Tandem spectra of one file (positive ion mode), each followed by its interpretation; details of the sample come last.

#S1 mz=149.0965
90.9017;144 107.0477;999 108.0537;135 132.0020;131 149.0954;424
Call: Tentative composition C10H13O+. A better scan would help confirm this. Eluted at 178 s.

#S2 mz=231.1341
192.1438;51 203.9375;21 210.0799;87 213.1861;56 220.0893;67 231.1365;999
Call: The ion is C13H20NaO2+. Another ion of the same compound would help confirm this. Eluted at 222 s.

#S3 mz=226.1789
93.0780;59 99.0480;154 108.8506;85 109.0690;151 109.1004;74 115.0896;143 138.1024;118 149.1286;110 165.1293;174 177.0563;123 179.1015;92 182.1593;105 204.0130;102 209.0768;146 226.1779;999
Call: Tentative composition C13H24NO2+. A better scan would help confirm this. Much of the strong signal is not assigned to this ion. Eluted at 253 s.

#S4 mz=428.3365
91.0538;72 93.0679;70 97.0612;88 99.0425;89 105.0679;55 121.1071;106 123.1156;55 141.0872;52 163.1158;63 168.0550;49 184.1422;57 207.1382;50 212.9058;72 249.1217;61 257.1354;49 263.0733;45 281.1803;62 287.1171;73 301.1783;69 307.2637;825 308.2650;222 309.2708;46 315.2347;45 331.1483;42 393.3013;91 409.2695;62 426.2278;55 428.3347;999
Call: Losses from the precursor: H2O + NH3 to 393.3013. Low-mass fragments fit 91.0538 C7H7+. Formula: undetermined. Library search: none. Eluted at 351 s.

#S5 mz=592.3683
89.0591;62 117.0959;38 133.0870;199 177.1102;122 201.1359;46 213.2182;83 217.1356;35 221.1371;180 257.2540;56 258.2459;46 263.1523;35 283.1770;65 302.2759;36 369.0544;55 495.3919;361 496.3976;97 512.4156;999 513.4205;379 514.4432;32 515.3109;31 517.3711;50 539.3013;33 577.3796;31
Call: Tentative composition C26H58NO11S+. Eluted at 372 s.

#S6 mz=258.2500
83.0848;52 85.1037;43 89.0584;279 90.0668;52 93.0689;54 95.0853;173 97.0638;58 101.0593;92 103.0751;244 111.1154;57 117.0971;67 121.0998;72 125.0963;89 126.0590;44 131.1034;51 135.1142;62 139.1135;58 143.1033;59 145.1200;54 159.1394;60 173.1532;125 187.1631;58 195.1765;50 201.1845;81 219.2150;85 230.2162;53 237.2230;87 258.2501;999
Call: Formula: undetermined. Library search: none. Eluted at 450 s.

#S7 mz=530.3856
113.0620;133 123.1113;119 163.1469;119 [C12H19+] 167.0664;167 176.8713;139 177.1169;183 181.0829;123 191.1757;365 195.1047;203 [C14H13N+•] 203.1443;272 [C14H19O+] 203.1811;234 205.1301;151 233.1159;542 [C14H17O3+] 233.1533;147 [C15H21O2+] 253.1931;213 [C19H25+] 263.1642;306 [C16H23O3+] 321.2458;314 [C23H31N+•] 340.1515;133 387.2623;117 393.3054;155 425.2834;127 435.3242;141 [C30H43O2+ (loss of C2H9NO3)] 453.3344;999 [C30H45O3+ (loss of C2H7NO2)] 454.3366;216 455.3319;246 495.3595;147 513.3581;578 [C32H49O5+ (loss of NH3)] 514.3557;199 [C31H48NO5+ (loss of CH4)]
Call: Tentative composition C32H52NO5+. Estimated probability 0.86. Eluted at 450 s.

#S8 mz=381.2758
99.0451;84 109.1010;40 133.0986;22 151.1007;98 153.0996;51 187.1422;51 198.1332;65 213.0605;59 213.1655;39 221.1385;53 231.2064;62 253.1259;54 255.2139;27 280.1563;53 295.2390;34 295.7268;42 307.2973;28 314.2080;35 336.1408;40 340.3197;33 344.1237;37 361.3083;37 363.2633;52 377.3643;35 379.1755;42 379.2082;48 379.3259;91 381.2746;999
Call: Losses from the precursor: H2O to 363.2633. Low-mass fragments fit 109.1010 C8H13+, 99.0451 C5H7O2+. Formula: undetermined. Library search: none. Eluted at 452 s.

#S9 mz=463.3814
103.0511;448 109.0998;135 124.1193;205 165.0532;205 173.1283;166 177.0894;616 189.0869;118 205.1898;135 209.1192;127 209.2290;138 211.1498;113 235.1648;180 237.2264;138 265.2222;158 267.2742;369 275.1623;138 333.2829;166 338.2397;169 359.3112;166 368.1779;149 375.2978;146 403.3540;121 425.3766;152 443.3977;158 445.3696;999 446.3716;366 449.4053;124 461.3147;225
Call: Tentative composition C29H51O4+. A better scan would help confirm this. Eluted at 464 s.

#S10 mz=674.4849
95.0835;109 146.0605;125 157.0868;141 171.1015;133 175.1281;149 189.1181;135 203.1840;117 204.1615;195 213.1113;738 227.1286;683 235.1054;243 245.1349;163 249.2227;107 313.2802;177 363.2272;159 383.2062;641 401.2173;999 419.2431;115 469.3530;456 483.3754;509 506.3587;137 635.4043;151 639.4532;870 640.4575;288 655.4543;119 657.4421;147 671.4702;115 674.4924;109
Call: The ion is C36H68NO10+. A better scan would help confirm this. Eluted at 477 s.

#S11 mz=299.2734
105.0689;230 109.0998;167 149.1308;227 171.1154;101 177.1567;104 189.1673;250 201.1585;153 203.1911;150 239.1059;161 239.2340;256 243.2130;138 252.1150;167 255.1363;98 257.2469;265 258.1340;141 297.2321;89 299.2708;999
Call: Tentative composition C22H35+. Another ion of the same compound would help confirm this. Eluted at 487 s.

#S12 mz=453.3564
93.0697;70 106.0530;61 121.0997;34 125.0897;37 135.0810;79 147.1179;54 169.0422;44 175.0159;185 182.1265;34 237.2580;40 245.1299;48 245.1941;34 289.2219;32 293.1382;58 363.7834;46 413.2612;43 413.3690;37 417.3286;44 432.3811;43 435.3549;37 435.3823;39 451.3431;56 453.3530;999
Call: Low-mass fragments fit 147.1179 C11H15+, 135.0810 C9H11O+, 93.0697 C7H9+. Formula: undetermined. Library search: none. Eluted at 513 s.

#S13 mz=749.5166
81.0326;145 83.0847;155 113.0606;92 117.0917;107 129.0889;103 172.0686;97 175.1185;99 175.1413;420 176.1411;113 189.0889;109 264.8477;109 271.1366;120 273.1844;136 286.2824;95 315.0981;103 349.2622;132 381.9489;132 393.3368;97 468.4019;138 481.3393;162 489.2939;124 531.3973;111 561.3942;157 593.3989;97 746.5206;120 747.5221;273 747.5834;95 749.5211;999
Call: Low-mass fragments fit 117.0917 C6H13O2+, 113.0606 C6H9O2+, 83.0847 C6H11+. Formula: undetermined. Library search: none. Eluted at 527 s.

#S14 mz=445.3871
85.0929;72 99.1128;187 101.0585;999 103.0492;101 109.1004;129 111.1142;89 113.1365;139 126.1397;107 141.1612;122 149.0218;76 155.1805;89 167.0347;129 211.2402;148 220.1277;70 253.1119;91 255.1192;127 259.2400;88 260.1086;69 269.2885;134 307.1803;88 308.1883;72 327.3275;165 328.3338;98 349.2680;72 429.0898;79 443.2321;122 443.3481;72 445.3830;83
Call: Low-mass fragments fit 155.1805 C11H23+, 103.0492 C3H7N2O2+. Candidate ion formulas, none certain: C26H53O5+ (score 0.45, explains 46%). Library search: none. Eluted at 528 s.

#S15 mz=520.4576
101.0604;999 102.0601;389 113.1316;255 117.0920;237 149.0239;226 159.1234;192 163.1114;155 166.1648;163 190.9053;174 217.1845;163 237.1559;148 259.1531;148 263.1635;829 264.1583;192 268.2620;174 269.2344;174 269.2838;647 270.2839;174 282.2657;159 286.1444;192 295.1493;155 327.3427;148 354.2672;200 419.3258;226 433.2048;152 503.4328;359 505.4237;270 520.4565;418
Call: Losses from the precursor: NH3 to 503.4328. Candidate ion formulas, none certain: C29H62NO6+ (score 0.67, explains 66%). Top candidate: [M+NH4]+ of C29H58O6. Under C29H62NO6+: fragments: 503.4328 C29H59O6+, 269.2838 C18H37O+, 268.2620 C17H34NO+, 259.1531 C13H23O5+, 163.1114 C11H15O+, 117.0920 C6H13O2+, 113.1316 C8H17+, 101.0604 C5H9O2+. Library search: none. Eluted at 537 s.

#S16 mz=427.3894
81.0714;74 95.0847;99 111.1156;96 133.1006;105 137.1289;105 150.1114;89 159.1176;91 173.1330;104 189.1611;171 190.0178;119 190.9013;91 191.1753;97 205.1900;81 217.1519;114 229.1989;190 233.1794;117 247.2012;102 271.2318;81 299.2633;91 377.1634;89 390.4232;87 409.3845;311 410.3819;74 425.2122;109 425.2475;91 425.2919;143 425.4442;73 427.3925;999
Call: The ion is C30H51O+. A better scan would help confirm this. Eluted at 555 s.

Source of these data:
Species: Homo sapiens
Acquired on: maXis
Preparation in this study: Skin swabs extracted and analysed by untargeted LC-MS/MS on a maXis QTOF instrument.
Clinical group: healthy
Material: skin swab
Study: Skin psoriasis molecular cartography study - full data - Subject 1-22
Keywords: Skin, Psoriasis
